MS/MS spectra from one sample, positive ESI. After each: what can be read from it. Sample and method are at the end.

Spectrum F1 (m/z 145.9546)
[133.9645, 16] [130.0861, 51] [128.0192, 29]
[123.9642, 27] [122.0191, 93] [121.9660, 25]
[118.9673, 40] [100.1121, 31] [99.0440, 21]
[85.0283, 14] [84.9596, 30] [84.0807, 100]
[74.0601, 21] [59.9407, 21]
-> No confident formula. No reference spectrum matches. It comes off at 0.2 min.

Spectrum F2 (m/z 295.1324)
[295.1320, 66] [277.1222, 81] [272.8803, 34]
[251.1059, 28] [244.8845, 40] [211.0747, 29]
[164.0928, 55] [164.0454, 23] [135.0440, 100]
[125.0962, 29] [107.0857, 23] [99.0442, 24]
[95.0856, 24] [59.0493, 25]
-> Neutral losses: H2O to 277.1222. Likely formula C19H18O3 ([M+H]+, ion C19H19O3+). It comes off at 0.8 min.

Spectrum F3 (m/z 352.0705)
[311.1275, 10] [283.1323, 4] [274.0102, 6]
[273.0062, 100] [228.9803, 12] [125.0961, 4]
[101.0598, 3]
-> [M+NH4]+ of C12H14O9S; a weak lead is 3-[2-(2-hydroxyethoxy)ethoxycarbonyl]-5-sulfobenzoic acid, O=C(O)c1cc(C(=O)OCCOCCO)cc(S(=O)(=O)O)c1 or something close to it. Class: Benzene and substituted derivatives. It comes off at 0.8 min.
Chance of each structure for C12H14O9S [M+NH4]+: 3,5-bis(2-hydroxyethoxycarbonyl)benzenesulfonic acid, O=C(OCCO)c1cc(C(=O)OCCO)cc(S(=O)(=O)O)c1 (24%) | 3-[2-(2-hydroxyethoxy)ethoxycarbonyl]-5-sulfobenzoic acid, O=C(O)c1cc(C(=O)OCCOCCO)cc(S(=O)(=O)O)c1 (22%) | not listed (54%)

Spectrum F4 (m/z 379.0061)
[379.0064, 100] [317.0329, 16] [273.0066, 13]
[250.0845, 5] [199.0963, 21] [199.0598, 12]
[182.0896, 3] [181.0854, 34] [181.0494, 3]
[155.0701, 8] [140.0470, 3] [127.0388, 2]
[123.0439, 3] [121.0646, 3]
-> Fragments with one fitting formula: 155.0701 C8H11O3+, 127.0388 C6H7O3+, 123.0439 C7H7O2+, 121.0646 C8H9O+. No confident formula. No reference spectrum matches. It comes off at 0.9 min.

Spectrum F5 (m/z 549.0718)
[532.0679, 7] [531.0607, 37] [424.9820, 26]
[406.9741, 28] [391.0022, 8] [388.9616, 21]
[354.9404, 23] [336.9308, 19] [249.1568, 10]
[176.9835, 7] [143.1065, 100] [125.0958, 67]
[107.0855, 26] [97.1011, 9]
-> Neutral losses: H2O to 531.0607. Fragments with one fitting formula: 143.1065 C8H15O2+, 107.0855 C8H11+, 97.1011 C7H13+. No confident formula. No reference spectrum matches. It comes off at 0.9 min.

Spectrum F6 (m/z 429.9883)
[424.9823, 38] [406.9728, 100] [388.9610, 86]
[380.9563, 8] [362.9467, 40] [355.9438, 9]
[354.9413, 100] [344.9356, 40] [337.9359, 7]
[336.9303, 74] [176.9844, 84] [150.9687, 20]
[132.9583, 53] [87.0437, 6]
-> Likely inorganic or metal-containing ion. It comes off at 0.9 min.

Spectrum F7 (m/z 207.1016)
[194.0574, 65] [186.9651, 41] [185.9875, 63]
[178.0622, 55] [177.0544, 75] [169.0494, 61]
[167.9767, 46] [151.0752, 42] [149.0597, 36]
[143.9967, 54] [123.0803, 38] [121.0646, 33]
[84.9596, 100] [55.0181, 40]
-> Likely calcium adduct ion: CaC6H19N2O3+. It comes off at 1.5 min.

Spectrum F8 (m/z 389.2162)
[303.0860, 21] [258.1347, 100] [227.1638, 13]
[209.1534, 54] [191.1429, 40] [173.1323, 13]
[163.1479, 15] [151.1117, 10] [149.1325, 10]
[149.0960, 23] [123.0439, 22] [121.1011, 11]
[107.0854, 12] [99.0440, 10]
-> Neutral losses: C6H10O5 to 227.1638, C6H12O6 to 209.1534. Peaks explained: 209.1534 C13H21O2+, 191.1429 C13H19O+, 149.0960 C10H13O+, 123.0439 C7H7O2+. Likely formula C19H32O8 ([M+H]+, ion C19H33O8+). Class: Fatty Acyls. It comes off at 2.9 min.

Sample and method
Source given for the study: built environment
MS platform: Q Exactive
Extract: 50% ethanol
Method: C18 positive ESI Q Exactive Plus
Setting: office building
Material: linoleum surface swab
Surface location: floor_addIfOfficeOrLab
Study: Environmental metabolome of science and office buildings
